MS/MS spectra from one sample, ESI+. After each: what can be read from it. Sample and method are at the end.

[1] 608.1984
strong (>30%): 89.0598 [C4H9O2+] 133.0859 [C6H13O3+] 313.0703 [C17H13O6+] 328.0814 [C17H14NO6+] 343.0814 [C18H15O7+] 382.0924 [C20H16NO7+] 444.1290 [C22H22NO9+]
medium (5-30%): 85.0286 [C4H5O2+] 86.0601 [C4H8NO+] 87.0441 [C4H7O2+] 177.1121 [C8H17O4+] 314.0701 329.0876 341.0658 [C18H13O7+] 342.0696 344.0849 359.0763 [C18H15O8+] 383.0958 408.1084 409.0916 426.1183 [C22H20NO8+] 427.1031 [C22H19O9+] 445.1321
weak (<5%): 325.0703 [C18H13O6+] 327.0499 [C17H11O7+] 337.0700 400.1029 [C20H18NO8+] 462.1407 [C22H24NO10+]
Annotation: Ion C28H34NO14+, likely [M+H]+ of C28H33NO14; structure open. tR 2.4 min.

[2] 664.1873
strong (>30%): 156.0656 [C7H10NO3+] 174.0762 [C7H12NO4+] 299.0544 [C16H11O6+] 329.0653 [C17H13O7+]
medium (5-30%): 85.0285 [C4H5O2+] 98.0601 [C5H8NO+] 110.0601 [C6H8NO+] 116.0706 [C5H10NO2+] 144.0656 [C6H10NO3+] 158.0813 [C7H12NO3+] 162.0762 [C6H12NO4+] 300.0580 313.0344 [C16H9O7+] 315.0493 [C16H11O7+] 327.0496 [C17H11O7+] 330.0686 345.0606 [C17H13O8+] 372.0717 [C18H14NO8+] 386.0872 [C19H16NO8+] 395.0760 [C21H15O8+] 402.0819 [C19H16NO9+] 413.0869 [C21H17O9+] 456.0926 [C22H18NO10+] 500.1182 [C24H22NO11+] 518.1290 [C24H24NO12+] 519.1319
weak (<5%): 287.0547 [C15H11O6+] 426.0817 [C21H16NO9+]
Annotation: Ion C30H34NO16+, likely [M+H]+ of C30H33NO16; structure open. tR 2.4 min.

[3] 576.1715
strong (>30%): 314.0653 [C16H12NO6+]
medium (5-30%): 85.0286 [C4H5O2+] 86.0602 [C4H8NO+] 299.0543 [C16H11O6+] 315.0697 327.0497 [C17H11O7+] 329.0653 [C17H13O7+] 368.0767 [C19H14NO7+] 369.0803 395.0754 [C21H15O8+] 413.0862 [C21H17O9+] 430.1134 [C21H20NO9+]
weak (<5%): 129.0547 300.0581 311.0547 330.0688 345.0605 [C17H13O8+] 394.0924 431.1174 460.1230
Annotation: Ion formula probably C27H30NO13+. A better scan would help confirm this. tR 2.3 min.

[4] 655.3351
strong (>30%): 265.0856 [C17H13O3+] 655.3337 [precursor]
medium (5-30%): 84.0809 [C5H10N+] 98.0964 [C6H12N+] 100.0757 [C5H10NO+] 110.0965 [C7H12N+] 119.0492 [C8H7O+] 120.0573 [C8H8O+•] 153.1024 [C8H13N2O+] 155.1179 [C8H15N2O+] 184.1446 [C9H18N3O+] 198.1600 [C10H20N3O+] 266.0891 419.1967 [C25H27N2O4+] 448.2234 [C26H30N3O4+] 462.2386 [C27H32N3O4+] 463.2410 493.2811 [C28H37N4O4+] 494.2857 517.2816 535.2918 536.2951 601.3014 [C34H41N4O6+] 612.2917 [C32H42N3O9+] 613.2942 619.3125 [C34H43N4O7+] 620.3161 637.3226 [C34H45N4O8+]
Annotation: Ion formula probably C34H47N4O9+. tR 2.2 min.

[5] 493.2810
strong (>30%): 98.0964 [C6H12N+] 119.0492 [C8H7O+] 155.1179 [C8H15N2O+] 156.1216 252.0734 265.0856 [C17H13O3+] 266.0890 465.2576
medium (5-30%): 84.0809 [C5H10N+] 99.0996 100.0757 [C5H10NO+] 112.1121 [C7H14N+] 120.0568 [C8H8O+•] 121.0606 [C3H9N2O3+] 129.1385 [C7H17N2+] 212.1759 [C11H22N3O+] 214.1918 [C11H24N3O+] 215.1950 229.2023 [C11H25N4O+] 230.2056 251.0699 [C16H11O3+] 253.0767 267.0915 323.1467 451.2420 452.2435 466.2603 477.2578
Annotation: The ion is C28H37N4O4+. Class: 2-arylbenzofuran flavonoids. A better scan would help confirm this. tR 2.2 min.

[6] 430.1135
strong (>30%): 314.0653 [C16H12NO6+]
medium (5-30%): 86.0602 [C4H8NO+] 299.0544 [C16H11O6+] 315.0692 327.0497 [C17H11O7+] 329.0652 [C17H13O7+] 330.0686 368.0766 [C19H14NO7+] 369.0804 430.1134 [precursor]
weak (<5%): 300.0581 311.0545 [C17H11O6+] 323.0543
Annotation: Ion C21H20NO9+, likely [M+H]+ of C21H19NO9; structure open. tR 2.2 min.

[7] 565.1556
strong (>30%): 295.0594 [C17H11O5+] 307.0595 [C18H11O5+] 325.0704 [C18H13O6+] 337.0703 [C19H13O6+] 349.0707 379.0814 391.0812 397.0922 [C21H17O8+] 409.0919 427.1028 [C22H19O9+] 481.1128 [C25H21O10+] 511.1233 [C26H23O11+]
medium (5-30%): 361.0705 363.0865 380.0848 392.0847 403.0810 [C23H15O7+] 410.0954 428.1064 433.0918 [C24H17O8+] 445.0980 [C18H21O13+] 451.1024 [C24H19O9+] 457.1116 [C23H21O10+] 469.1132 [C24H21O10+] 493.1129 [C26H21O10+] 499.1236 [C25H23O11+] 512.1268 529.1343 [C26H25O12+]
Annotation: The ion is C26H29O14+. Class: Flavonoids. tR 2.2 min.

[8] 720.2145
strong (>30%): 230.1025 [C10H16NO5+]
medium (5-30%): 85.0286 [C4H5O2+] 231.1059 299.0547 [C16H11O6+] 313.0344 [C16H9O7+] 315.0490 [C16H11O7+] 323.0551 [C18H11O6+] 327.0497 [C17H11O7+] 351.0505 [C19H11O7+] 368.0770 [C19H14NO7+] 376.1603 [C16H26NO9+] 395.0849 458.1085 [C22H20NO10+] 512.1188 [C25H22NO11+] 556.1454 [C27H26NO12+] 574.1561 [C27H28NO13+] 575.1595
weak (<5%): 144.0656 [C6H10NO3+] 158.0813 230.0809 [C13H12NO3+] 260.1129 287.0547 [C15H11O6+] 329.0655 [C17H13O7+] 339.0556 459.1118 513.1219 530.1296 538.1347 [C27H24NO11+]
Annotation: Ion formula probably C33H38NO17+. This ion alone may not settle the call. tR 2.3 min.

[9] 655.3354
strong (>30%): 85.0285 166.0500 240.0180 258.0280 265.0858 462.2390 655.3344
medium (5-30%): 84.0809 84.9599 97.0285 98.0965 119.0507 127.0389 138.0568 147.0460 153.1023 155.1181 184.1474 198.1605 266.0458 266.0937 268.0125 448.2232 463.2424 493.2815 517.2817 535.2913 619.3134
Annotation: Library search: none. Formula: undetermined. Neutral losses: 2 H2O to 619.3134, C6H10O5 to 493.2815. Small ions: 155.1181 C8H15N2O+, 153.1023 C8H13N2O+, 127.0389 C6H7O3+, 98.0965 C6H12N+, 97.0285 C5H5O2+, 85.0285 C4H5O2+, 84.0809 C5H10N+. Commonly read as 84.0809 (lysine or pipecolate immonium), though other structures fit. tR 2.1 min.

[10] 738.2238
strong (>30%): 212.0918 [C10H14NO4+] 230.1023 [C10H16NO5+] 299.0544 [C16H11O6+]
medium (5-30%): 85.0285 [C4H5O2+] 86.0602 [C4H8NO+] 162.0760 [C6H12NO4+] 200.0918 [C9H14NO4+] 216.0868 [C9H14NO5+] 231.1058 242.1020 [C11H16NO5+] 248.1126 [C10H18NO6+] 287.0547 [C15H11O6+] 313.0337 [C16H9O7+] 314.0708 [C9H16NO11+] 315.0483 323.0547 [C18H11O6+] 327.0497 [C17H11O7+] 329.0651 [C17H13O7+] 330.0685 339.0553 [C11H15O12+] 368.0775 [C19H14NO7+] 376.1606 [C16H26NO9+] 395.0757 [C21H15O8+] 413.0868 [C21H17O9+] 414.0900 512.1182 [C25H22NO11+] 556.1461 [C27H26NO12+] 574.1550 [C27H28NO13+]
Annotation: Ion C33H40NO18+, likely [M+H]+ of C33H39NO18; structure open. tR 2.4 min.

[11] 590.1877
strong (>30%): 328.0813 [C17H14NO6+]
medium (5-30%): 85.0285 [C4H5O2+] 86.0601 [C4H8NO+] 298.0706 [C16H12NO5+] 313.0700 [C17H13O6+] 314.0724 329.0872 341.0655 [C18H13O7+] 343.0811 [C18H15O7+] 382.0922 [C20H16NO7+] 383.0957 397.0916 [C21H17O8+] 444.1289 [C22H22NO9+] 445.1318
weak (<5%): 129.0545 283.0594 311.0540 325.0700 344.0850 352.0820 359.0758 [C18H15O8+] 408.1077 409.0911 414.1186 427.1016
Annotation: Ion formula probably C28H32NO13+. tR 2.4 min.

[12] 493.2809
strong (>30%): 265.0857 [C17H13O3+] 493.2807 [precursor]
medium (5-30%): 84.0808 [C5H10N+] 98.0965 [C6H12N+] 100.0757 [C5H10NO+] 112.1121 [C7H14N+] 119.0492 [C8H7O+] 120.0573 [C8H8O+•] 129.1386 [C7H17N2+] 155.1179 [C8H15N2O+] 214.1914 [C11H24N3O+] 229.2024 [C11H25N4O+] 251.0700 [C16H11O3+] 266.0890 322.1432 [C20H20NO3+] 464.2543 [C27H34N3O4+] 476.2542 [C28H34N3O4+]
weak (<5%): 113.0710 [C5H9N2O+] 147.0441 [C9H7O2+] 169.1337 [C9H17N2O+] 204.1018 [C12H14NO2+] 212.1758 [C11H22N3O+] 252.0735 269.0803 [C16H13O4+] 275.1751 [C16H23N2O2+] 419.1964 [C25H27N2O4+] 450.2383 [C26H32N3O4+] 465.2578
Annotation: [M+H]+ of C28H36N4O4; a weak lead is O=C1C2c3cc(ccc3OC2c2ccc(O)cc2)C2CC(O)=NCCCN1CCCCNCCCN2 or something close to it. Class: 2-arylbenzofuran flavonoids. tR 2.4 min.
Possible structures for C28H36N4O4 [M+H]+ (probability): O=C1C2c3cc(ccc3OC2c2ccc(O)cc2)C2CC(O)=NCCCN1CCCCNCCCN2 38% | O=C1CC2NCCCNCCCCN(CCCN1)C(=O)C=Cc1ccc(O)c(c1)Oc1ccc2cc1 10% | O=C1CC2NCCCNCCCCN(CCCN1)C(=O)C1c3c(cccc32)OC1c1ccc(O)cc1 5% | none of these 47%

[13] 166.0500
strong (>30%): 166.0499 [precursor]
medium (5-30%): 84.9598 95.0492 [C6H7O+] 110.0601 [C6H8NO+] 122.0600 [C7H8NO+] 123.0441 [C7H7O2+]
weak (<5%): 96.0525 102.9703 124.0473 138.0550 [C7H8NO2+] 139.0390 [C7H7O3+] 141.0547 143.9967 151.0265 [C7H5NO3+•]
Annotation: The ion is C8H8NO3+. Class: Benzoxazoles. Possibly formed in the source. tR 2.3 min.

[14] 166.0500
strong (>30%): 166.0500 [precursor]
medium (5-30%): 84.9598 95.0492 [C6H7O+] 110.0601 [C6H8NO+] 122.0601 [C7H8NO+] 123.0441 [C7H7O2+]
weak (<5%): 96.0524 102.9704 107.0368 124.0472 125.9865 138.0550 [C7H8NO2+] 141.0547 143.9967 151.0266 [C7H5NO3+•]
Annotation: The ion is C8H8NO3+. Class: Benzoxazoles. Possibly formed in the source. tR 2.4 min.

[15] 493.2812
strong (>30%): 265.0858 [C17H13O3+] 493.2811 [precursor]
medium (5-30%): 98.0965 [C6H12N+] 100.0757 [C5H10NO+] 112.1122 [C7H14N+] 119.0492 [C8H7O+] 120.0573 [C8H8O+•] 129.1387 [C7H17N2+] 155.1180 [C8H15N2O+] 214.1915 [C11H24N3O+] 229.2024 [C11H25N4O+] 251.0702 [C16H11O3+] 266.0890 450.2389 [C26H32N3O4+] 464.2545 [C27H34N3O4+]
weak (<5%): 84.0810 [C5H10N+] 113.0710 [C5H9N2O+] 156.1218 169.1340 [C9H17N2O+] 212.1758 [C11H22N3O+] 252.0737 253.0860 [C16H13O3+] 269.0806 [C16H13O4+] 322.1433 [C20H20NO3+] 348.1606 [C22H22NO3+] 419.1963 [C25H27N2O4+] 465.2576 476.2550 [C28H34N3O4+]
Annotation: [M+H]+ of C28H36N4O4; a weak lead is O=C1C2c3cc(ccc3OC2c2ccc(O)cc2)C2CC(O)=NCCCN1CCCCNCCCN2 or something close to it. Class: 2-arylbenzofuran flavonoids. tR 2.3 min.
Possible structures for C28H36N4O4 [M+H]+ (probability): O=C1C2c3cc(ccc3OC2c2ccc(O)cc2)C2CC(O)=NCCCN1CCCCNCCCN2 35% | O=C1CC2NCCCNCCCCN(CCCN1)C(=O)C=Cc1ccc(O)c(c1)Oc1ccc2cc1 12% | O=C1CC2NCCCNCCCCN(CCCN1)C(=O)C1c3c(cccc32)OC1c1ccc(O)cc1 11% | O=C1CC2NCCCCNCCCN(CCCN1)C(=O)C1c3cc2ccc3OC1c1ccc(O)cc1 6% | none of these 36%

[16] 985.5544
strong (>30%): 493.2808 494.2838
medium (5-30%): 155.1179 [C8H15N2O+] 229.2023 [C11H25N4O+] 251.0700 [C16H11O3+] 265.0856 464.2541
weak (<5%): 98.0964 [C6H12N+] 214.1913 450.2385 495.2867
Annotation: Ion formula probably C56H73N8O8+. tR 2.1 min.

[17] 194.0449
strong (>30%): 110.0601 [C6H8NO+] 166.0500 [C8H8NO3+] 194.0448 [precursor]
medium (5-30%): 95.0492 [C6H7O+] 122.0600 [C7H8NO+] 123.0440 [C7H7O2+] 138.0550 [C7H8NO2+] 149.0473 150.0551 [C8H8NO2+] 151.0265 167.0534 178.0498
weak (<5%): 95.0366 153.0547 177.0548
Annotation: The ion is C9H8NO4+. tR 2.1 min.
Possible structures (probability): DIMBOA, COc1ccc2c(c1)OC(O)C(=O)N2O as [M+H-H2O]+ 30% | COc1ccc2c(c1)N(O)C(=O)C2=O as [M+H]+ 5% | none of these 65%

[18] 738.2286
strong (>30%): 230.1023 [C10H16NO5+]
medium (5-30%): 85.0285 [C4H5O2+] 144.0656 [C6H10NO3+] 231.1056 299.0543 [C16H11O6+] 313.0337 [C16H9O7+] 315.0488 [C16H11O7+] 323.0544 [C18H11O6+] 327.0496 [C17H11O7+] 329.0652 [C17H13O7+] 351.0498 [C19H11O7+] 368.0769 [C19H14NO7+] 376.1603 [C16H26NO9+] 395.0843 413.0868 [C21H17O9+] 458.1080 [C22H20NO10+] 512.1187 [C25H22NO11+] 538.1342 556.1449 [C27H26NO12+] 574.1555 [C27H28NO13+] 575.1583
weak (<5%): 162.0760 [C6H12NO4+] 248.1124 260.1126 [C11H18NO6+] 287.0541 [C15H11O6+] 339.0556 513.1213 530.1295
Annotation: Ion C33H40NO18+, likely [M+H]+ of C33H39NO18; structure open. tR 2.2 min.

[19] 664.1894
strong (>30%): 156.0656 [C7H10NO3+] 174.0762 [C7H12NO4+] 287.0546 [C15H11O6+] 299.0544 [C16H11O6+] 329.0652 [C17H13O7+]
medium (5-30%): 85.0286 [C4H5O2+] 110.0600 [C6H8NO+] 116.0706 [C5H10NO2+] 162.0760 [C6H12NO4+] 288.0579 300.0584 313.0336 [C16H9O7+] 315.0491 [C16H11O7+] 327.0497 [C17H11O7+] 330.0685 345.0600 [C17H13O8+] 395.0760 [C21H15O8+] 402.0821 [C19H16NO9+] 413.0869 [C21H17O9+] 456.0925 [C22H18NO10+] 500.1180 [C24H22NO11+] 518.1299 [C24H24NO12+]
weak (<5%): 128.0705 [C6H10NO2+] 130.0864 [C6H12NO2+] 311.0548 [C17H11O6+] 328.0533 457.0959 519.1309
Annotation: Ion C30H34NO16+, likely [M+H]+ of C30H33NO16; structure open. tR 2.2 min.

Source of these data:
Species: Zea mays
Acquired on: Q-Exactive
Preparation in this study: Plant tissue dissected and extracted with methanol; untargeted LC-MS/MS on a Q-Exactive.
Material: corn plant tissue
Treatment: untreated control
Extract: methanol
Project: Corn-Bacillus Interaction V
